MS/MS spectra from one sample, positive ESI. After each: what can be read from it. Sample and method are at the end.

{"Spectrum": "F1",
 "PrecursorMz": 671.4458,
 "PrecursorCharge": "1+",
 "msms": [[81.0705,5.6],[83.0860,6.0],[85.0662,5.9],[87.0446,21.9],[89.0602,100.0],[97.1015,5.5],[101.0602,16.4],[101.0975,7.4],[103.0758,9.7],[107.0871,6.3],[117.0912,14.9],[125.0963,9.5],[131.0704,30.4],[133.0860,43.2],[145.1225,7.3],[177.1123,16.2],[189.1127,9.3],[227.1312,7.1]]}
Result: Formula candidates: C35H63N2O10+ (89% of fragment height). Small ions: 145.1225 C8H17O2+, 131.0704 C6H11O3+, 125.0963 C8H13O+, 117.0912 C6H13O2+, 103.0758 C5H11O2+, 101.0602 C5H9O2+, 97.1015 C7H13+, 89.0602 C4H9O2+, 87.0446 C4H7O2+, 83.0860 C6H11+, 81.0705 C6H9+. Commonly read as 89.0602 (polyethylene glycol unit), though other structures fit. RT = 4.8 min

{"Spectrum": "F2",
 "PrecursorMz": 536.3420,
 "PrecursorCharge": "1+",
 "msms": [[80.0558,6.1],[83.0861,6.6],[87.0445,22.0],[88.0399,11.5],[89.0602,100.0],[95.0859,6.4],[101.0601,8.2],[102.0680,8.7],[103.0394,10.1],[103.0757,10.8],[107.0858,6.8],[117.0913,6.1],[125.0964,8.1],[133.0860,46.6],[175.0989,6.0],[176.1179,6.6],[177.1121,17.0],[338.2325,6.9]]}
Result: Formula candidates: C26H50NO10+ (89% of fragment height). Under C26H50NO10+: peaks explained: 177.1121 C8H17O4+, 125.0964 C8H13O+, 117.0913 C6H13O2+, 107.0858 C8H11+, 103.0757 C5H11O2+, 103.0394 C4H7O3+, 101.0601 C5H9O2+, 95.0859 C7H11+, 89.0602 C4H9O2+, 87.0445 C4H7O2+, 83.0861 C6H11+. RT = 4.1 min

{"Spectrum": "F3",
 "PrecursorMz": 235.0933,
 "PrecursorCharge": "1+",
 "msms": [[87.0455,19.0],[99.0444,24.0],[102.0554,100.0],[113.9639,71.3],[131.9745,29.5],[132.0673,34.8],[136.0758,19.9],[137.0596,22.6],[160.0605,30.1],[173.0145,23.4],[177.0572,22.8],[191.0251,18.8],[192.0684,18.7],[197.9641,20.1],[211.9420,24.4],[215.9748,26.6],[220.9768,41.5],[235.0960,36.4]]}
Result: [M+H]+ of C8H14N2O6, probably Ethylenediaminetriacetic acid, O=C(O)CNCCN(CC(=O)O)CC(=O)O. Some main peaks are unassigned, so the spectrum may be mixed. RT = 0.5 min

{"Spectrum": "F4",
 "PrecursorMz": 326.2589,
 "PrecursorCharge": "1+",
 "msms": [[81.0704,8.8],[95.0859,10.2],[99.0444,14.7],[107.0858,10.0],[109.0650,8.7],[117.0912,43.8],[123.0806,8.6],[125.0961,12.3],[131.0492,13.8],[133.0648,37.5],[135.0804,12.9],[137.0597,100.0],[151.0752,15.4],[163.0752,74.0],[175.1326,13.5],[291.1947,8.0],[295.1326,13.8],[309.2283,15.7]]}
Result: Small ions: 123.0806 C8H11O+, 117.0912 C6H13O2+, 109.0650 C7H9O+, 107.0858 C8H11+, 99.0444 C5H7O2+, 95.0859 C7H11+, 81.0704 C6H9+. RT = 2.9 min

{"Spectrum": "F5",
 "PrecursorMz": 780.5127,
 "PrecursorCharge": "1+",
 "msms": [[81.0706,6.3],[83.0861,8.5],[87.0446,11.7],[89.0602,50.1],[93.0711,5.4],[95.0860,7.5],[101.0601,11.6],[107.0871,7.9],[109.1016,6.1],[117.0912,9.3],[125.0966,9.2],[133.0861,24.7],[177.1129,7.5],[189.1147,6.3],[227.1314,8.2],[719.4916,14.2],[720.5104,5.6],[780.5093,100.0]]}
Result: Small ions: 125.0966 C8H13O+, 117.0912 C6H13O2+, 109.1016 C8H13+, 101.0601 C5H9O2+, 95.0860 C7H11+, 89.0602 C4H9O2+, 87.0446 C4H7O2+, 83.0861 C6H11+, 81.0706 C6H9+. Commonly read as 89.0602 (polyethylene glycol unit), though other structures fit. RT = 5.0 min

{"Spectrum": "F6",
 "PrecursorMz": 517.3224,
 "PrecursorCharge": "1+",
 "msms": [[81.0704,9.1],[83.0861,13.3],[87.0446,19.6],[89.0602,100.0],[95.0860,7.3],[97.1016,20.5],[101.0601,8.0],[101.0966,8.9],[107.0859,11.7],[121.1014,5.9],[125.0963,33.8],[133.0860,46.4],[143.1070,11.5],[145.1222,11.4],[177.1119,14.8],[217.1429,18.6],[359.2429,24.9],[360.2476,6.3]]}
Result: Formula candidates: C24H45N4O8+ (97% of fragment height). Small ions: 143.1070 C8H15O2+, 125.0963 C8H13O+, 121.1014 C9H13+, 107.0859 C8H11+, 101.0966 C6H13O+, 101.0601 C5H9O2+, 97.1016 C7H13+, 95.0860 C7H11+, 89.0602 C4H9O2+, 87.0446 C4H7O2+, 83.0861 C6H11+, 81.0704 C6H9+. Commonly read as 89.0602 (polyethylene glycol unit), though other structures fit. RT = 4.6 min

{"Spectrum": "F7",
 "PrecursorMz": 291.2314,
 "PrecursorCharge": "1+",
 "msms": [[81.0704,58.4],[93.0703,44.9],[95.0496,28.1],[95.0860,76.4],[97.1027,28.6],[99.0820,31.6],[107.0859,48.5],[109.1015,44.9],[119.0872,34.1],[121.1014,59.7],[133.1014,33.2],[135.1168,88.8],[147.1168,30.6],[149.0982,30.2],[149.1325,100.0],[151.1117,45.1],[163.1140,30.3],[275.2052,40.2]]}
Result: Formula candidates: C19H31O2+ (70% of fragment height). Under C19H31O2+: assigned ions: 151.1117 C10H15O+, 149.1325 C11H17+, 147.1168 C11H15+, 135.1168 C10H15+, 121.1014 C9H13+, 109.1015 C8H13+, 107.0859 C8H11+, 95.0860 C7H11+, 95.0496 C6H7O+, 93.0703 C7H9+, 81.0704 C6H9+. RT = 5.0 min

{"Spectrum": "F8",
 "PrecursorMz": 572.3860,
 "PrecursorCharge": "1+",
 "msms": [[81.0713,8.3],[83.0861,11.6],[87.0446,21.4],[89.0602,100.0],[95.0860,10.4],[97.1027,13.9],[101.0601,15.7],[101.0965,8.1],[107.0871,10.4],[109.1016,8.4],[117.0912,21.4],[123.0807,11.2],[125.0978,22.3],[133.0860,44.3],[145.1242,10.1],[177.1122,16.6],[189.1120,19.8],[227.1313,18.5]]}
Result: Small ions: 123.0807 C8H11O+, 117.0912 C6H13O2+, 109.1016 C8H13+, 101.0965 C6H13O+, 101.0601 C5H9O2+, 95.0860 C7H11+, 89.0602 C4H9O2+, 87.0446 C4H7O2+, 83.0861 C6H11+. Commonly read as 89.0602 (polyethylene glycol unit), though other structures fit. RT = 4.7 min

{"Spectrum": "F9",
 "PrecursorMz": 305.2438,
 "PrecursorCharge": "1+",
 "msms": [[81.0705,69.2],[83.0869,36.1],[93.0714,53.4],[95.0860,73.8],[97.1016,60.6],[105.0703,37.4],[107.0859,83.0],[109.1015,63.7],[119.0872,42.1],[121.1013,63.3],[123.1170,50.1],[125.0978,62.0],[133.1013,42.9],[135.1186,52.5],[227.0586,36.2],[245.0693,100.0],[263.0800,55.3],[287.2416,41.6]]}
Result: Small ions: 123.1170 C9H15+, 109.1015 C8H13+, 105.0703 C8H9+, 97.1016 C7H13+, 95.0860 C7H11+, 81.0705 C6H9+. RT = 4.8 min

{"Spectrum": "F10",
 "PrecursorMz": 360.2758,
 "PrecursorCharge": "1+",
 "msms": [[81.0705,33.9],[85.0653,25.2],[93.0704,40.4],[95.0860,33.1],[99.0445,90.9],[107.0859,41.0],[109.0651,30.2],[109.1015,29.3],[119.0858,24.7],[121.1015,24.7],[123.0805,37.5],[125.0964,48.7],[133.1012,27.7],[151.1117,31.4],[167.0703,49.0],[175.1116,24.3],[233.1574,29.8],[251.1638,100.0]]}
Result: Formula candidates: C19H38NO5+ (87% of fragment height). Small ions: 125.0964 C8H13O+, 123.0805 C8H11O+, 121.1015 C9H13+, 119.0858 C9H11+, 109.1015 C8H13+, 109.0651 C7H9O+, 107.0859 C8H11+, 99.0445 C5H7O2+, 95.0860 C7H11+, 93.0704 C7H9+, 85.0653 C5H9O+, 81.0705 C6H9+. RT = 3.9 min

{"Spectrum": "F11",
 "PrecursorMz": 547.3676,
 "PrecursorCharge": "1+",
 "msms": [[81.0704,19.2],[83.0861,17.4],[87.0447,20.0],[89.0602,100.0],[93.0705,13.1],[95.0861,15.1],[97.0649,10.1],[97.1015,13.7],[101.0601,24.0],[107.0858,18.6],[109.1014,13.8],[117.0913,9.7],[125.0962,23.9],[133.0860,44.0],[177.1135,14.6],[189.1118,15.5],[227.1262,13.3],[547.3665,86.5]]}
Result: Small ions: 125.0962 C8H13O+, 117.0913 C6H13O2+, 109.1014 C8H13+, 107.0858 C8H11+, 101.0601 C5H9O2+, 97.1015 C7H13+, 97.0649 C6H9O+, 95.0861 C7H11+, 93.0705 C7H9+, 89.0602 C4H9O2+, 87.0447 C4H7O2+, 83.0861 C6H11+, 81.0704 C6H9+. Commonly read as 89.0602 (polyethylene glycol unit), though other structures fit. RT = 4.9 min

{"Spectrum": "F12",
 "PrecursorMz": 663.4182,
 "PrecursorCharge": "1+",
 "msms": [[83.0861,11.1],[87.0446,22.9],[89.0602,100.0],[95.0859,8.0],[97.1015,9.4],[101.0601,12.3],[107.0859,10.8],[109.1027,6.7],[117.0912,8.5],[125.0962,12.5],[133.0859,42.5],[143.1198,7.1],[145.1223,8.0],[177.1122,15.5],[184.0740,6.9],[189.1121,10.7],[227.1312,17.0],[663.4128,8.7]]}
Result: Small ions: 125.0962 C8H13O+, 117.0912 C6H13O2+, 107.0859 C8H11+, 101.0601 C5H9O2+, 97.1015 C7H13+, 95.0859 C7H11+, 89.0602 C4H9O2+, 87.0446 C4H7O2+, 83.0861 C6H11+. Commonly read as 89.0602 (polyethylene glycol unit), though other structures fit. RT = 4.9 min

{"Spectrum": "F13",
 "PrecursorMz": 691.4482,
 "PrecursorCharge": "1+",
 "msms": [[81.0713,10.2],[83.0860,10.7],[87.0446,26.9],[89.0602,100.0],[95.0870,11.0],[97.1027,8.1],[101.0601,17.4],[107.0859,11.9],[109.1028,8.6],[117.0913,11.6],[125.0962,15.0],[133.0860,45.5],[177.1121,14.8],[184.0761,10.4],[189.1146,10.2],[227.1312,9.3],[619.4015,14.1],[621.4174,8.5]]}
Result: Small ions: 125.0962 C8H13O+, 117.0913 C6H13O2+, 107.0859 C8H11+, 101.0601 C5H9O2+, 89.0602 C4H9O2+, 87.0446 C4H7O2+, 83.0860 C6H11+. Commonly read as 89.0602 (polyethylene glycol unit), though other structures fit. RT = 4.9 min

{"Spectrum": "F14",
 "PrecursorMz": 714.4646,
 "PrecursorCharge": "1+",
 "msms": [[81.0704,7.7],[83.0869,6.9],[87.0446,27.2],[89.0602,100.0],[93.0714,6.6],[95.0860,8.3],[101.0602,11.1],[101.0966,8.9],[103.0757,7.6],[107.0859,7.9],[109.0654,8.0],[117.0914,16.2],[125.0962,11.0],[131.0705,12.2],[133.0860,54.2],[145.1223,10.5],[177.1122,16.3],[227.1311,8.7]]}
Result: Formula candidates: C34H68NO14+ (86% of fragment height). Small ions: 131.0705 C6H11O3+, 117.0914 C6H13O2+, 109.0654 C7H9O+, 107.0859 C8H11+, 103.0757 C5H11O2+, 101.0966 C6H13O+, 101.0602 C5H9O2+, 95.0860 C7H11+, 89.0602 C4H9O2+, 87.0446 C4H7O2+, 81.0704 C6H9+. Commonly read as 89.0602 (polyethylene glycol unit), though other structures fit. RT = 4.8 min

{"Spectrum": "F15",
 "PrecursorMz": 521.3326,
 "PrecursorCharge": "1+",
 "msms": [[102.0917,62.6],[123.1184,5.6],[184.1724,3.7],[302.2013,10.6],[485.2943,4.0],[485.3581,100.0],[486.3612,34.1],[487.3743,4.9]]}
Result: Neutral losses: HCl to 485.3581. Small ions: 102.0917 C5H12NO+. RT = 1.6 min

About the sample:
Sample origin: Homo sapiens
Acquired on: Q Exactive
Preparation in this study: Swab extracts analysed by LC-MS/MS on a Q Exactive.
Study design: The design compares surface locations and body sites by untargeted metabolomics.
Sample metadata: area: right; material: skin swab
Title: MS Human habitat Group 3
